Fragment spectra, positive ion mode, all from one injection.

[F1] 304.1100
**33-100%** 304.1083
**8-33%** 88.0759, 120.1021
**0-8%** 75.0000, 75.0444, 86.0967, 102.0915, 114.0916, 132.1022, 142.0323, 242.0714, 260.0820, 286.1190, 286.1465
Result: By mass alone: 120.1021 C5H14NO2+, 114.0916 C6H12NO+, 102.0915 C5H12NO+, 88.0759 C4H10NO+, 86.0967 C5H12N+, 75.0444 C3H7O2+. Formula candidates: C17H19ClNO2+, score 0.34. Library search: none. Observed at 2.5 min.

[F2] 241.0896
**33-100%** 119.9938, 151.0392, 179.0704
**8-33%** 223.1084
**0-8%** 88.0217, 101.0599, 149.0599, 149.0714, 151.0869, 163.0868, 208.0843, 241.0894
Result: Ion formula probably C12H17O3S+. Confidence 0.84. Observed at 2.2 min.
Structure candidates for C12H17O3S [M]+, most likely first: COc1cc(C(=O)CC[S+](C)C)ccc1O (in silico) (14%) | other (86%)
Peaks: 241.0894 = C12H17O3S+ precursor | 179.0704 = C10H11O3+ loss of C2H6S | 151.0392 = C8H7O3+ loss of C4H10S

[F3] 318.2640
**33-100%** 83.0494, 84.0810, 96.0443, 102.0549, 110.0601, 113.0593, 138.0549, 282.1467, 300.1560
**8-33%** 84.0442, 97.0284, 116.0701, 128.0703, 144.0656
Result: Ion formula probably C17H36NO4+. Confidence 0.54. Observed at 0.8 min.
Peaks: 144.0656 = C6H10NO3+ | 128.0703 = C6H10NO2+ | 116.0701 = C5H10NO2+ | 113.0593 = C6H9O2+ | 110.0601 = C6H8NO+ | 102.0549 = C4H8NO2+ | 97.0284 = C5H5O2+ | 96.0443 = C5H6NO+ | 84.0810 = C5H10N+ | 84.0442 = C4H6NO+ | 83.0494 = C5H7O+

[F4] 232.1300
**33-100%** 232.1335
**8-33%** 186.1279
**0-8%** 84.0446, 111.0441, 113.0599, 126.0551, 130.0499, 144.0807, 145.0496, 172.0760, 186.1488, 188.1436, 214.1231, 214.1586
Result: By mass alone: 130.0499 C5H8NO3+, 126.0551 C6H8NO2+, 113.0599 C6H9O2+, 111.0441 C6H7O2+, 84.0446 C4H6NO+. No confident formula. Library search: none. Observed at 2.8 min.

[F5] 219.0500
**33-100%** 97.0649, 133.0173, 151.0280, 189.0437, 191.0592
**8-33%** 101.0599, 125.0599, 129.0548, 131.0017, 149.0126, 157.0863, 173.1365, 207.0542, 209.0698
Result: By mass alone: 129.0548 C6H9O3+, 101.0599 C5H9O2+. No confident formula. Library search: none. Observed at 1.9 min.

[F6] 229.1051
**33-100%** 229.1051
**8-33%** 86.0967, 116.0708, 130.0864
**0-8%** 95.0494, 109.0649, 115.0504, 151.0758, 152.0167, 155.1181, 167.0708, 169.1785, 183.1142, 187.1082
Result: By mass alone: 155.1181 C8H15N2O+, 86.0967 C5H12N+. No confident formula. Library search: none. Observed at 2.6 min.

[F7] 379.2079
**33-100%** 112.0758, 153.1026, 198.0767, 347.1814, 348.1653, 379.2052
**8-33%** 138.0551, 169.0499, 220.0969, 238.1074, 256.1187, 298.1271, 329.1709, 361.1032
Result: Precursor loses CH5N to 348.1653, CH4O to 347.1814. By mass alone: 169.0499 C8H9O4+, 153.1026 C8H13N2O+, 138.0551 C7H8NO2+, 112.0758 C6H10NO+. Formula candidates: C16H31N2O8+, score 0.27. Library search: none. Observed at 1.2 min.

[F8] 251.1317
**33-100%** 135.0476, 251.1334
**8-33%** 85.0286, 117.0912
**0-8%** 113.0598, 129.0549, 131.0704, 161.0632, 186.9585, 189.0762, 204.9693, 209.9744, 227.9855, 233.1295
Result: By mass alone: 117.0912 C6H13O2+. Formula candidates: C11H23O4S+, score 0.15. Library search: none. Observed at 0.7 min.

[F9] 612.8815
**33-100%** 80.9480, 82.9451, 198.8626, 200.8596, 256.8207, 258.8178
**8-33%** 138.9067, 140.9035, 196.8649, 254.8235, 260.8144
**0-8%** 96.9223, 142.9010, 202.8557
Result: Reads as inorganic or metal-containing ion. Confidence 0.80. Observed at 0.6 min.

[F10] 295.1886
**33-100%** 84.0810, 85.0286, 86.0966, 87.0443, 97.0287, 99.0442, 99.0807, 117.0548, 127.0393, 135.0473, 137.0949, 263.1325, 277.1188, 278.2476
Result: By mass alone: 117.0548 C5H9O3+, 99.0807 C6H11O+, 99.0442 C5H7O2+, 87.0443 C4H7O2+, 86.0966 C5H12N+, 85.0286 C4H5O2+, 84.0810 C5H10N+. No confident formula. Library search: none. Observed at 0.6 min.

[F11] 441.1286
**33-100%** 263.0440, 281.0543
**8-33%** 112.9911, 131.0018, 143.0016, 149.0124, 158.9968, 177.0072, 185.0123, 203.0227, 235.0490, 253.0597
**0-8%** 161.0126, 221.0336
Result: Reads as metal adduct ion. Confidence 0.80. Observed at 1.0 min.

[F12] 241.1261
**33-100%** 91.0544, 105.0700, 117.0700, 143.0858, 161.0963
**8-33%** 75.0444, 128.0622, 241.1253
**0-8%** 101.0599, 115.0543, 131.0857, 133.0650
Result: Formula candidates: C13H21O2S+, score 0.79. Under C13H21O2S+: main product ions: 161.0963 C11H13O+, 143.0858 C11H11+, 131.0857 C10H11+, 117.0700 C9H9+, 115.0543 C9H7+, 105.0700 C8H9+, 101.0599 C5H9O2+, 91.0544 C7H7+, 75.0444 C3H7O2+. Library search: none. Observed at 2.7 min.

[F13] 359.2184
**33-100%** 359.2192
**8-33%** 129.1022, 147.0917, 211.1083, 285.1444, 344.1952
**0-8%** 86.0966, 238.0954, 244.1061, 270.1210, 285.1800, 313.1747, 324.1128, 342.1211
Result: By mass alone: 147.0917 C9H11N2+, 129.1022 C6H13N2O+, 86.0966 C5H12N+. Formula candidates: C17H31N2O6+, score 0.25. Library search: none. Observed at 2.7 min.

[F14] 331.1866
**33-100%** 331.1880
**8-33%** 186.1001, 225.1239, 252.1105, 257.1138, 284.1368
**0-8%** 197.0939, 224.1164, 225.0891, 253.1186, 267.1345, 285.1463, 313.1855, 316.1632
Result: Ion C15H27N2O6+, likely [M+H]+ of C15H26N2O6; structure open. Confidence 0.80. Observed at 1.4 min.
Structure candidates for C15H26N2O6 [M+H]+, most likely first: CN=C1CC(O)(CO)CC(NC(C(=O)OC)C(C)OC)=C1OC (in silico) (11%) | other (89%)
Peaks: 331.1880 = C15H27N2O6+ precursor | 316.1632 = C14H24N2O6+• | 284.1368 = C13H20N2O5+• | 267.1345 = C13H19N2O4+ loss of C2H8O2 | 257.1138 = C11H17N2O5+ loss of C4H10O | 253.1186 = C12H17N2O4+ loss of C3H10O2 | 252.1105 = C12H16N2O4+• | 225.1239 = C11H17N2O3+ | 224.1164 = C11H16N2O3+•

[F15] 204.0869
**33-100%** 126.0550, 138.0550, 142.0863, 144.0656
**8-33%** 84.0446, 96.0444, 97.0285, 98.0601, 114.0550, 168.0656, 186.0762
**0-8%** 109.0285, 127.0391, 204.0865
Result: [M+H-H2O]+ of C8H15NO6; probably N-acetylglucosamine, CC(=O)NC1C(O)OC(CO)C(O)C1O or a near isomer. Confidence 0.74. Observed at 0.8 min.
Structure candidates for C8H15NO6 [M+H-H2O]+, most likely first: N-acetylglucosamine, CC(=O)NC1C(O)OC(CO)C(O)C1O (44%) | N-Acetyl-D-Mannosamine, CC(=O)NC(C=O)C(O)C(O)C(O)CO (5%) | other (51%)
Peaks: 204.0865 = C8H14NO5+ precursor | 186.0762 = C8H12NO4+ loss of H2O | 168.0656 = C8H10NO3+ loss of 2 H2O | 144.0656 = C6H10NO3+ loss of C2H4O2 | 142.0863 = C7H12NO2+ loss of CH2O3 | 138.0550 = C7H8NO2+ loss of CH6O3 | 127.0391 = C6H7O3+ loss of C2H7NO2 | 126.0550 = C6H8NO2+ loss of C2H6O3 | 114.0550 = C5H8NO2+ loss of C3H6O3 | 109.0285 = C6H5O2+ loss of C2H9NO3 | 98.0601 = C5H8NO+ | 97.0285 = C5H5O2+ | 96.0444 = C5H6NO+ | 84.0446 = C4H6NO+

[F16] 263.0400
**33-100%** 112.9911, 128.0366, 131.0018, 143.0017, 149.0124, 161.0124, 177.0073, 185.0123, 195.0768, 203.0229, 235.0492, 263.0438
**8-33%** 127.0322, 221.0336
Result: No confident formula. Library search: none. Observed at 0.9 min.

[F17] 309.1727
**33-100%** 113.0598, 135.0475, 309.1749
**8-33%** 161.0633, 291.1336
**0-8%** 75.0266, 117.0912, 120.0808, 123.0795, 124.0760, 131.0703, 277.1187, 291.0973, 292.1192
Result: By mass alone: 131.0703 C6H11O3+, 124.0760 C7H10NO+, 120.0808 C8H10N+, 117.0912 C6H13O2+. No confident formula. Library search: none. Observed at 2.9 min.

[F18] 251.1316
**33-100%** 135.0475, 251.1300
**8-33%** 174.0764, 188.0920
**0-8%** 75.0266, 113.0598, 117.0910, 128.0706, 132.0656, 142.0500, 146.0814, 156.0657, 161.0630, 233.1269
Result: By mass alone: 117.0910 C6H13O2+. No confident formula. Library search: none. Observed at 1.5 min.

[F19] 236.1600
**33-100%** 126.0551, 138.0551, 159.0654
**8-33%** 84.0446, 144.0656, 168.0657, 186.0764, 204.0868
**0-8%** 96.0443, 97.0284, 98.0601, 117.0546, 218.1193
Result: No confident formula. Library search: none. Observed at 0.7 min.

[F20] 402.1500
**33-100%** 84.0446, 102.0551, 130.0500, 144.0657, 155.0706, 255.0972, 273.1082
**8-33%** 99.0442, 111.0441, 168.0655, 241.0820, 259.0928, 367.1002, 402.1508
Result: Ion formula probably C16H24N3O9+. A better scan would help confirm this. Confidence 0.90. Observed at 2.4 min.
Peaks: 402.1508 = C16H24N3O9+ precursor | 273.1082 = C11H17N2O6+ | 259.0928 = C10H15N2O6+ | 255.0972 = C11H15N2O5+ | 241.0820 = C10H13N2O5+ | 168.0655 = C8H10NO3+ | 155.0706 = C8H11O3+ | 144.0657 = C6H10NO3+ | 130.0500 = C5H8NO3+ | 111.0441 = C6H7O2+ | 102.0551 = C4H8NO2+ | 99.0442 = C5H7O2+ | 84.0446 = C4H6NO+

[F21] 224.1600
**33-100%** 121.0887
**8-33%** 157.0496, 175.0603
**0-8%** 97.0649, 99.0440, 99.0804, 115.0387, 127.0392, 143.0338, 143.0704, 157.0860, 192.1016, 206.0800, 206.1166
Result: No confident formula. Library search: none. Observed at 1.9 min.

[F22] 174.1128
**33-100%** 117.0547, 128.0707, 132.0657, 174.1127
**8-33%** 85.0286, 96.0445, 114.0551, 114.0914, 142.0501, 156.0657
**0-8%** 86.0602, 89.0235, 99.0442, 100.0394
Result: Ion C8H16NO3+, likely [M+H]+ of C8H15NO3; structure open. Confidence 0.89. Observed at 1.7 min.
Peaks: 174.1127 = C8H16NO3+ precursor | 132.0657 = C5H10NO3+ loss of C3H6 | 128.0707 = C6H10NO2+ loss of C2H6O | 117.0547 = C5H9O3+ loss of C3H7N | 114.0914 = C6H12NO+ loss of C2H4O2 | 114.0551 = C5H8NO2+ loss of C3H8O | 100.0394 = C4H6NO2+ loss of C4H10O | 99.0442 = C5H7O2+ loss of C3H9NO | 96.0445 = C5H6NO+ loss of C3H10O2 | 89.0235 = C3H5O3+ loss of C5H11N | 86.0602 = C4H8NO+ loss of C4H8O2 | 85.0286 = C4H5O2+ loss of C4H11NO

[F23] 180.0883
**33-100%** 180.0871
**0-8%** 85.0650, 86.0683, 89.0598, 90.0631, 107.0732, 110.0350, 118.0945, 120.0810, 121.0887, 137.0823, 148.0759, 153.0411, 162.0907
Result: Composition C7H10N5O+; not identified further. A better scan would help confirm this. Observed at 1.1 min.

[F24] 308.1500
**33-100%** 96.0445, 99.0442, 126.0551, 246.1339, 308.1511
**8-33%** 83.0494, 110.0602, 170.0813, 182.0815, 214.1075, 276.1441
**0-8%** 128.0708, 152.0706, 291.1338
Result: Ion formula probably C16H22NO5+. This spectrum alone may not be enough to confirm it. Confidence 0.57. Observed at 1.9 min.
Peaks: 308.1511 = C16H22NO5+ precursor | 214.1075 = C10H16NO4+ loss of C6H6O | 182.0815 = C9H12NO3+ | 170.0813 = C8H12NO3+ | 152.0706 = C8H10NO2+ | 99.0442 = C5H7O2+ | 83.0494 = C5H7O+

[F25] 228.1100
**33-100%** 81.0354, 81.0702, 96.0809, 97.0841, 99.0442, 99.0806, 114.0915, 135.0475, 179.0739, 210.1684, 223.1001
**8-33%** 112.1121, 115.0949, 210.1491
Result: By mass alone: 112.1121 C7H14N+, 99.0806 C6H11O+, 96.0809 C6H10N+, 81.0702 C6H9+. No confident formula. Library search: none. Observed at 2.4 min.

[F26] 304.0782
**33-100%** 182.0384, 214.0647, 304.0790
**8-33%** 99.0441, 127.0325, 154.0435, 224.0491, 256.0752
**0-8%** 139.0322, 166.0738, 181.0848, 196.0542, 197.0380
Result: Precursor loses CH4S to 256.0752. By mass alone: 99.0441 C5H7O2+. Formula candidates: C11H18N3O3S2+, score 0.19. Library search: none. Observed at 2.8 min.

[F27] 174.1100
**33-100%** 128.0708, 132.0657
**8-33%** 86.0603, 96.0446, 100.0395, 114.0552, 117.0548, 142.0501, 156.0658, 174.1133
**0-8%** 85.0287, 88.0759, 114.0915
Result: Ion C8H16NO3+, likely [M+H]+ of C8H15NO3; structure open. Confidence 0.90. Observed at 1.6 min.
Peaks: 174.1133 = C8H16NO3+ precursor | 132.0657 = C5H10NO3+ loss of C3H6 | 128.0708 = C6H10NO2+ loss of C2H6O | 117.0548 = C5H9O3+ loss of C3H7N | 114.0915 = C6H12NO+ loss of C2H4O2 | 114.0552 = C5H8NO2+ loss of C3H8O | 100.0395 = C4H6NO2+ loss of C4H10O | 96.0446 = C5H6NO+ loss of C3H10O2 | 88.0759 = C4H10NO+ loss of C4H6O2 | 86.0603 = C4H8NO+ loss of C4H8O2 | 85.0287 = C4H5O2+ loss of C4H11NO

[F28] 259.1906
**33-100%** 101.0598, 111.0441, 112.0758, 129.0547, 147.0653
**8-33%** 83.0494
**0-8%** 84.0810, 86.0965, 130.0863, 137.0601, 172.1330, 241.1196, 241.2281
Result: [M+H]+ of C14H26O4; probably Mono(2-ethylhexyl) adipate, CCCCC(CC)COC(=O)CCCCC(=O)O or a near isomer. Class: Fatty Acyls. Confidence 0.79. Observed at 1.5 min.
Structure candidates for C14H26O4 [M+H]+, most likely first: Mono(2-ethylhexyl) adipate, CCCCC(CC)COC(=O)CCCCC(=O)O (19%) | Diisobutyl adipate, CC(C)COC(=O)CCCCC(=O)OCC(C)C (4%) | other (77%)
Peaks: 147.0653 = C6H11O4+ | 129.0547 = C6H9O3+ | 111.0441 = C6H7O2+ | 101.0598 = C5H9O2+ | 83.0494 = C5H7O+

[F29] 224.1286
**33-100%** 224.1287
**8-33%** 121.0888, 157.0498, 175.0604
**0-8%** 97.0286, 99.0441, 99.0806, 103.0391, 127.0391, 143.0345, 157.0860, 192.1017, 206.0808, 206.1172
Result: Ion formula probably C12H18NO3+. Confidence 0.54. Observed at 1.8 min.
Peaks: 224.1287 = C12H18NO3+ precursor | 206.1172 = C12H16NO2+ loss of H2O | 192.1017 = C11H14NO2+ loss of CH4O | 157.0860 = C8H13O3+ loss of C4H5N | 127.0391 = C6H7O3+ loss of C6H11N | 121.0888 = C8H11N+• | 103.0391 = C4H7O3+ | 99.0806 = C6H11O+ | 99.0441 = C5H7O2+ | 97.0286 = C5H5O2+

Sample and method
Source given for the study: environmental samples
Instrument: Q Exactive
Preparation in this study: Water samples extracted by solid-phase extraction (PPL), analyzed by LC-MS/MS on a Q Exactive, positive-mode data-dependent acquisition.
Setting: coral reef, Moorea
Extract: solid-phase extraction (PPL)
Material: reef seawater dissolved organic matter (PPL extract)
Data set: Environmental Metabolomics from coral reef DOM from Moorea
